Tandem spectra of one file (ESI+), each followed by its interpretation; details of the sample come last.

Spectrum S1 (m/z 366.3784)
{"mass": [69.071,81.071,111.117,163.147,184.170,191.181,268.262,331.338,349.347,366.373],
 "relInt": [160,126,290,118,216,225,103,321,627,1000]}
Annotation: A weak lead: FA 24:1 amide, C24H47NO, [M+H]+. This scan alone may not settle the call. RT 16.8 min.

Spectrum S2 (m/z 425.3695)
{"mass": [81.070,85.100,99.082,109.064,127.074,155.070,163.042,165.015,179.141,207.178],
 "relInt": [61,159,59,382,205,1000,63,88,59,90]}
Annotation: Low-mass fragments fit 99.082 C6H11O+, 85.100 C6H13+, 81.070 C6H9+. RT 17.3 min.

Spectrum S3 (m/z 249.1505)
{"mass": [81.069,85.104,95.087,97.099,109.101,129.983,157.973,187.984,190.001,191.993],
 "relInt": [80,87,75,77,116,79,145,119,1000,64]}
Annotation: Low-mass fragments fit 109.101 C8H13+, 95.087 C7H11+. RT 14.6 min.

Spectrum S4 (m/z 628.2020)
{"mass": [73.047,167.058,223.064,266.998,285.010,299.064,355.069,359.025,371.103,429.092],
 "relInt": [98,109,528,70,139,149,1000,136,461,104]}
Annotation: Likely siloxane background ion. RT 15.4 min.

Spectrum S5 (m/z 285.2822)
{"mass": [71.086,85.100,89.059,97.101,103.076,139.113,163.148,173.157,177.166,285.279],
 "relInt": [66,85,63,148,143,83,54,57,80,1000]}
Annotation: Composition C18H37O2+; not identified further. This scan alone may not settle the call. RT 15.3 min.

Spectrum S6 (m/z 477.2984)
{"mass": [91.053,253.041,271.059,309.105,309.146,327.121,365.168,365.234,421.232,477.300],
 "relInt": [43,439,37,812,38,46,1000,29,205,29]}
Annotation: Best ion formula, uncertain: C28H43FO3P+. RT 16.7 min.
Ranked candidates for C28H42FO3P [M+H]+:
  CC(C)(C)c1ccc(OP(=O)(F)Oc2ccc(C(C)(C)C)cc2C(C)(C)C)c(C(C)(C)C)c1, p=49%
  other, p=51%

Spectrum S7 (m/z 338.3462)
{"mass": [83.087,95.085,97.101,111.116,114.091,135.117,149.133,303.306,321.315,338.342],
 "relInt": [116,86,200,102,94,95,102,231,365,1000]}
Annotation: Assigned ions: 321.315 C22H41O+, 303.306 C22H39+, 97.101 C7H13+. A weak lead: FA 22:1 amide, C22H43NO, [M+H]+. RT 15.8 min.

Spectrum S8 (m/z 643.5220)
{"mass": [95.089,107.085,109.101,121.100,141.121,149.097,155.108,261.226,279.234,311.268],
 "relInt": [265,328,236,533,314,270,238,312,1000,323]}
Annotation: Low-mass fragments fit 155.108 C9H15O2+. RT 13.6 min.

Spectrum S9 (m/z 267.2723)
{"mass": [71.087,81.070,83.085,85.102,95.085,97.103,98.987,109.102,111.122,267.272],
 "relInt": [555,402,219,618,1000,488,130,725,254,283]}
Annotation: Unknown. RT 15.3 min.

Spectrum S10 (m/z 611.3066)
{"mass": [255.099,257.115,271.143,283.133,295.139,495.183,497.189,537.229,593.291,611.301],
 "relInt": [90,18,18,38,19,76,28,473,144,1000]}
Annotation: Fragments: 593.291 C36H38FN4O3+, 537.229 C32H30FN4O3+, 495.183 C29H24FN4O3+. Best ion formula, uncertain: C36H40FN4O4+. RT 13.6 min.
Ranked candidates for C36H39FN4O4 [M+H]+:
  Cc1cc(N2CCc3cc(-c4c(C)nc(C)c(C(OC(C)(C)C)C(=O)O)c4-c4cc(F)c5c(c4)CCCO5)ccc3C2)ncn1, p=34%
  other, p=66%

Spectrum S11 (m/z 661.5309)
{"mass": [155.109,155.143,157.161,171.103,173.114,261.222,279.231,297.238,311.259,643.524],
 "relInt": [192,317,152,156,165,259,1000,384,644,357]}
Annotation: Not annotated. RT 14.0 min.

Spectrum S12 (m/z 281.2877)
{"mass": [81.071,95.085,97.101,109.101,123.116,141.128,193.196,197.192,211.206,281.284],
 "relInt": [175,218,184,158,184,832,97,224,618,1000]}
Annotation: Best ion formula, uncertain: C19H37O+. RT 16.1 min.
Ranked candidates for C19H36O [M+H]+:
  nonadec-7-en-9-one, CCCCCCC=CC(=O)CCCCCCCCCC, p=30%
  other, p=70%

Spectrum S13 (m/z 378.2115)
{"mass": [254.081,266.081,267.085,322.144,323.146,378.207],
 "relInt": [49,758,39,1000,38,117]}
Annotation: Ion C24H28NO3+, likely [M+H]+ of C24H27NO3; structure open. This scan alone may not settle the call. RT 13.2 min.

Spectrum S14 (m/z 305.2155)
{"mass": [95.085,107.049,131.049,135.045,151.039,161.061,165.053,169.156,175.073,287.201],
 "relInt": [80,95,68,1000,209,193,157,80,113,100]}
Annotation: Ion C19H29O3+, likely [M+H]+ of C19H28O3; structure open. Class: Benzodioxoles. RT 13.3 min.
Ranked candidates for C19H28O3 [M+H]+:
  CCCCCCCCCCC(=O)Cc1ccc2c(c1)OCO2 (in silico), p=11%
  1-(1,3-benzodioxol-5-yl)dodecan-3-one, CCCCCCCCCC(=O)CCc1ccc2c(c1)OCO2, p=6%
  5-(3-decyloxiran-2-yl)-1,3-benzodioxole, CCCCCCCCCCC1OC1c1ccc2c(c1)OCO2 (in silico), p=5%
  2-Dodecanone, 12-(1,3-benzodioxol-5-yl)-, CC(=O)CCCCCCCCCCc1ccc2c(c1)OCO2, p=4%
  other, p=74%

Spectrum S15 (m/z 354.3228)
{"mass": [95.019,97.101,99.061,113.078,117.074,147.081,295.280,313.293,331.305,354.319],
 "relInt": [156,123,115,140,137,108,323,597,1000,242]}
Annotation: Low-mass fragments fit 97.101 C7H13+. RT 13.2 min.

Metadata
Acquired on: Maxis II HD Bruker q-TOF
Run details: method: filtering window 1 Da; material: NIH natural products library plate 15
Project: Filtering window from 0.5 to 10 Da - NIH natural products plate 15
